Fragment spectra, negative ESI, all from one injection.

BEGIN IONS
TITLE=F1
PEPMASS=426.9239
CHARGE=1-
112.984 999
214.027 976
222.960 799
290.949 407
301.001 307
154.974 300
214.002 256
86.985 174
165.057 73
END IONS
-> Likely inorganic or metal-containing ion. RT = 677 s Energy setting: 40.

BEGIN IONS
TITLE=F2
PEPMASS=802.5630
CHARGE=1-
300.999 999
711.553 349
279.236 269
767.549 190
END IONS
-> Ion formula C43H81NO10P-; adduct and structure open. A better scan would help confirm this. RT = 680 s Energy setting: 40.

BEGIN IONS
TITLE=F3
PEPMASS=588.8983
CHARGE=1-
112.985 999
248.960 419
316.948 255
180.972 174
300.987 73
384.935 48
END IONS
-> Likely inorganic or metal-containing ion. RT = 680 s Energy setting: 40.

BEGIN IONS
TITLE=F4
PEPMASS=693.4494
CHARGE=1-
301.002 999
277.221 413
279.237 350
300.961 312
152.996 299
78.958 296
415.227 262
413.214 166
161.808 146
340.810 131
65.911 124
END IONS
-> Ion formula C39H66O8P-; adduct and structure open. A better scan would help confirm this. Some main peaks are unassigned, so the spectrum may be mixed. RT = 680 s Energy setting: 40.

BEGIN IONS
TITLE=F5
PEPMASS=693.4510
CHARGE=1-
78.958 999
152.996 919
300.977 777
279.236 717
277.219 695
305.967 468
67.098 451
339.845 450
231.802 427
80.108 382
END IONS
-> Ion C39H66O8P-, likely [M-H]- of C39H67O8P; structure open. Some main peaks are unassigned, so the spectrum may be mixed. The spectrum may be mixed. RT = 678 s Energy setting: 40.

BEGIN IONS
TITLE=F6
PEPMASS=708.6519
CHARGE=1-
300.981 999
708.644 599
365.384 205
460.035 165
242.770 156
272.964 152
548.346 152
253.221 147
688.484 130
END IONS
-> Best ion formula, uncertain: C44H86NO5-. Some main peaks are unassigned, so the spectrum may be mixed. RT = 678 s Energy setting: 40.

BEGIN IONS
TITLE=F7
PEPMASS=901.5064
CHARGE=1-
300.990 999
279.237 293
78.959 267 O3P-
833.536 262
711.345 255 C36H56O12P-
199.039 143 C12H7O3-
END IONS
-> Best ion formula, uncertain: C46H78O15P-. This ion alone may not settle the call. RT = 680 s Energy setting: 40.

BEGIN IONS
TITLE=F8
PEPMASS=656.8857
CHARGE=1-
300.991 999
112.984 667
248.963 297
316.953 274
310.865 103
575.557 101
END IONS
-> Likely inorganic or metal-containing ion. RT = 679 s Energy setting: 40.

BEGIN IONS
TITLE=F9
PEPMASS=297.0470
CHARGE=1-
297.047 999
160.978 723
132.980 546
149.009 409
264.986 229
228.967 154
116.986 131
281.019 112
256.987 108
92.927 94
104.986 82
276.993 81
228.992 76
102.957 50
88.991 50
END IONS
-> Likely inorganic or metal-containing ion. A better scan would help confirm this. The spectrum may be mixed. RT = 678 s Energy setting: 40.

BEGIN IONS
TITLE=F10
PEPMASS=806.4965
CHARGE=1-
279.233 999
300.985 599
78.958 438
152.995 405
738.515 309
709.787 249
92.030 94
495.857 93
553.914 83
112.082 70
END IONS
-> Ion formula C42H74NNaO10P-; adduct and structure open. This ion alone may not settle the call. RT = 678 s Energy setting: 40.

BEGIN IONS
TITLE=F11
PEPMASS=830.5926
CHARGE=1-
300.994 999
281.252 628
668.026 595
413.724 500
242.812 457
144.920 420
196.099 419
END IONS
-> Best ion formula, uncertain: C45H85NO10P-. Some main peaks are unassigned, so the spectrum may be mixed. RT = 680 s Energy setting: 40.

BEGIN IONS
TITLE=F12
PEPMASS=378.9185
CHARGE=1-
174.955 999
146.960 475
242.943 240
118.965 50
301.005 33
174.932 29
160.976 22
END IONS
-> Likely inorganic or metal-containing ion. RT = 679 s Energy setting: 40.

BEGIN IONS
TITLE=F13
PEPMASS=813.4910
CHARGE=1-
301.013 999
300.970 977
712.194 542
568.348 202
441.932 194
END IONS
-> Best ion formula, uncertain: C43H74O12P-. This ion alone may not settle the call. Some main peaks are unassigned, so the spectrum may be mixed. RT = 677 s Energy setting: 40.

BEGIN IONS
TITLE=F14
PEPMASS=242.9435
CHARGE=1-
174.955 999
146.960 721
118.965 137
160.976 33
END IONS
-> Likely inorganic or metal-containing ion. A better scan would help confirm this. RT = 678 s Energy setting: 40.

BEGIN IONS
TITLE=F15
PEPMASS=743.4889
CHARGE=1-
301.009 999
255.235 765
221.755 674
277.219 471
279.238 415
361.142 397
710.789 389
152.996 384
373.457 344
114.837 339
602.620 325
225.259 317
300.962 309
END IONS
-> Best ion formula, uncertain: C40H72O10P-. RT = 680 s Energy setting: 40.

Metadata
Organism or sample type: Triticum aestivum
Mass spectrometer: Thermo Q Exactive HF-X Orbitrap
Preparation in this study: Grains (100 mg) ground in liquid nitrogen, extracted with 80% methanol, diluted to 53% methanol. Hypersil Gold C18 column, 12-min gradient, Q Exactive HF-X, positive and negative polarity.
Extract: 80% methanol
Material: grain
Strain: Zhoumai 22
Method: negative polarity, C18
Sample: chromatography: Reversed phase; Thermo Hypersil GOLD C18 (100 x 2.1mm, 1.9um)
Project: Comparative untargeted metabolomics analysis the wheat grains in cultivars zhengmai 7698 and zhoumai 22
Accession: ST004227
